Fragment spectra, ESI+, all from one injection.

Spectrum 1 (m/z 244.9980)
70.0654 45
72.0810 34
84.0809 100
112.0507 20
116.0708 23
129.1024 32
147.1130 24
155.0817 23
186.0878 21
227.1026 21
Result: Unknown. Retention 15 s.

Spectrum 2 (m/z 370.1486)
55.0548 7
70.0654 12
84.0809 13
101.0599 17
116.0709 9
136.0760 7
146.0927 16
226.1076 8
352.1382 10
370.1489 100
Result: Tentative formulas, best first: C16H21N5NaO4+, score 0.10. Mass differences fit H2O to 352.1382. Small ions: 146.0927 C5H12N3O2+, 136.0760 C8H10NO+, 116.0709 C5H10NO2+, 101.0599 C5H9O2+, 84.0809 C5H10N+, 70.0654 C4H8N+, 55.0548 C4H7+. Possible markers: 136.0760 (tyrosine immonium), 84.0809 (lysine or pipecolate immonium), 70.0654 (proline immonium). Retention 28 s.

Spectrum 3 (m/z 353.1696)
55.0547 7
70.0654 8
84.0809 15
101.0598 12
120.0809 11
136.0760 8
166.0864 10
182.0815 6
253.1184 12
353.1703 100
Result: Tentative formulas, best first: C17H25N2O6+, score 0.74. If right, neutral C17H24N2O6, [M+H]+. Assuming C17H25N2O6+: fragments: 253.1184 C12H17N2O4+, 182.0815 C9H12NO3+, 166.0864 C9H12NO2+, 136.0760 C8H10NO+, 120.0809 C8H10N+, 101.0598 C5H9O2+, 84.0809 C5H10N+, 70.0654 C4H8N+, 55.0547 C4H7+. Retention 29 s.

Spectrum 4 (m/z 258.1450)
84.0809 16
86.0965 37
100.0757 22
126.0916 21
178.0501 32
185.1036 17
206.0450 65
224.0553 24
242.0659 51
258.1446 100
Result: Ion formula probably C11H20N3O4+. This ion alone may not settle the call. (p = 0.80). Retention 30 s.
Peak assignments: 84.0809 = C5H10N+ (C6H10N2O4 lost); 86.0965 = C5H12N+ (C6H8N2O4 lost); 100.0757 = C5H10NO+ (C6H10N2O3 lost); 126.0916 = C7H12NO+ (C4H8N2O3 lost); 258.1446 = C11H20N3O4+ precursor

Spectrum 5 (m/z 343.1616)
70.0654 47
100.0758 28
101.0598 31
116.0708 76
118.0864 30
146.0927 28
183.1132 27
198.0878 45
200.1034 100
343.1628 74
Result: Ion formula probably C14H23N4O6+. This ion alone may not settle the call. (p = 0.75). Retention 38 s.
Peak assignments: 70.0654 = C4H8N+; 100.0758 = C5H10NO+; 101.0598 = C5H9O2+; 116.0708 = C5H10NO2+; 118.0864 = C5H12NO2+; 146.0927 = C5H12N3O2+ (C9H11NO4 lost); 183.1132 = C9H15N2O2+ (C5H8N2O4 lost); 198.0878 = C8H12N3O3+ (C6H11NO3 lost); 200.1034 = C8H14N3O3+ (C6H9NO3 lost); 343.1628 = C14H23N4O6+ precursor

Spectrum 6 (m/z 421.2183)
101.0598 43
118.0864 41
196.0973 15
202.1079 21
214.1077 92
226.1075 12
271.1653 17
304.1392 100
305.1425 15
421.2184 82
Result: Tentative formulas, best first: C18H33N2O9+, score 0.70. Assuming C18H33N2O9+: peaks explained: 304.1392 C13H22NO7+, 271.1653 C13H23N2O4+, 226.1075 C11H16NO4+, 214.1077 C10H16NO4+, 202.1079 C9H16NO4+, 196.0973 C10H14NO3+, 118.0864 C5H12NO2+, 101.0598 C5H9O2+. Retention 42 s.

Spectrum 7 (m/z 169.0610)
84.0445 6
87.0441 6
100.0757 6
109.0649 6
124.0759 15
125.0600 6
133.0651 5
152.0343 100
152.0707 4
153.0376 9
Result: Likely formula C7H8N2O3 ([M+H]+, ion C7H9N2O3+). (p = 0.70). Retention 75 s.
Peak assignments: 84.0445 = C4H6NO+ (C3H3NO2 lost); 87.0441 = C4H7O2+ (C3H2N2O lost); 152.0343 = C7H6NO3+ (NH3 lost)

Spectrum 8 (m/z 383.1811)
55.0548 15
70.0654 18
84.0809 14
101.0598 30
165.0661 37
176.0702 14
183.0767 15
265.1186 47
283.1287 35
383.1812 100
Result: Tentative formulas, best first: C18H27N2O7+, score 0.55. Assuming C18H27N2O7+: fragment formulas: 283.1287 C13H19N2O5+, 265.1186 C13H17N2O4+, 183.0767 C8H11N2O3+, 176.0702 C10H10NO2+, 165.0661 C8H9N2O2+, 101.0598 C5H9O2+, 84.0809 C5H10N+, 70.0654 C4H8N+, 55.0548 C4H7+. Retention 85 s.

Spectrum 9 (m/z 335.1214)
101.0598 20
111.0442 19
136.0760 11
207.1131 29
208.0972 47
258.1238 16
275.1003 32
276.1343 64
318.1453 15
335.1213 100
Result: Mass differences fit C2H4O2 to 275.1003. Small ions: 136.0760 C8H10NO+, 111.0442 C6H7O2+, 101.0598 C5H9O2+. Possible markers: 136.0760 (tyrosine immonium). Retention 88 s.

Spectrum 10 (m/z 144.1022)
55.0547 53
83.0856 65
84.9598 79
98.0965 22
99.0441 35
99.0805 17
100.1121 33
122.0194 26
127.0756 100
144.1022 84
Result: Ion formula probably C7H14NO2+. (p = 0.56). Retention 115 s.
Peak assignments: 55.0547 = C4H7+ (C3H7NO2 lost); 83.0856 = C6H11+ (CH3NO2 lost); 98.0965 = C6H12N+ (CH2O2 lost); 99.0441 = C5H7O2+ (C2H7N lost); 99.0805 = C6H11O+ (CH3NO lost); 100.1121 = C6H14N+ (CO2 lost); 127.0756 = C7H11O2+ (NH3 lost); 144.1022 = C7H14NO2+ precursor

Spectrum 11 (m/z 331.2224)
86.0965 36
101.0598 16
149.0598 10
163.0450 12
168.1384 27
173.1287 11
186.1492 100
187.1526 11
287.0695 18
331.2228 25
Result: Likely formula C16H30N2O5 ([M+H]+, ion C16H31N2O5+). (p = 0.85). Retention 122 s.
Peak assignments: 86.0965 = C5H12N+; 101.0598 = C5H9O2+; 149.0598 = C9H9O2+ (C7H22N2O3 lost); 168.1384 = C10H18NO+ (C6H13NO4 lost); 173.1287 = C8H17N2O2+ (C8H14O3 lost); 186.1492 = C10H20NO2+ (C6H11NO3 lost); 331.2228 = C16H31N2O5+ precursor

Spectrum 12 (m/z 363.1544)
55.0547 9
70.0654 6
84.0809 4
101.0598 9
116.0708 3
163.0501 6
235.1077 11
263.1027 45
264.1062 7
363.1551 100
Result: Small ions: 116.0708 C5H10NO2+, 101.0598 C5H9O2+, 84.0809 C5H10N+, 70.0654 C4H8N+, 55.0547 C4H7+. Retention 128 s.

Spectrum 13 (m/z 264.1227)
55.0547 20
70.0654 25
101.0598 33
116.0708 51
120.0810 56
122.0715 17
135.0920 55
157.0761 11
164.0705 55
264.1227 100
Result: Ion formula probably C14H18NO4+. (p = 0.51). Retention 128 s.
Peak assignments: 55.0547 = C4H7+; 70.0654 = C4H8N+ (C10H10O4 lost); 101.0598 = C5H9O2+ (C9H9NO2 lost); 116.0708 = C5H10NO2+ (C9H8O2 lost); 120.0810 = C8H10N+ (C6H8O4 lost); 164.0705 = C9H10NO2+ (C5H8O2 lost); 264.1227 = C14H18NO4+ precursor

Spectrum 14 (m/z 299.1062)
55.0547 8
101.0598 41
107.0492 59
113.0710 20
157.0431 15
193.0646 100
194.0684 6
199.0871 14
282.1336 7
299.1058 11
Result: Likely formula C13H18N2O4S ([M+H]+, ion C13H19N2O4S+). (p = 0.76). Retention 131 s.
Peak assignments: 55.0547 = C4H7+; 101.0598 = C5H9O2+ (C8H10N2O2S lost); 107.0492 = C7H7O+ (C6H12N2O3S lost); 113.0710 = C5H9N2O+ (C8H10O3S lost); 157.0431 = C6H9N2OS+ (C7H10O3 lost); 193.0646 = C6H13N2O3S+ (C7H6O lost); 199.0871 = C12H11N2O+ (CH8O3S lost); 299.1058 = C13H19N2O4S+ precursor

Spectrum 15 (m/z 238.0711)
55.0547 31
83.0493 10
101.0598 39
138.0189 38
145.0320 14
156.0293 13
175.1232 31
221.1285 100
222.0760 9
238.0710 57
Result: Ion formula probably C11H12NO5+. A better scan would help confirm this. Retention 136 s.
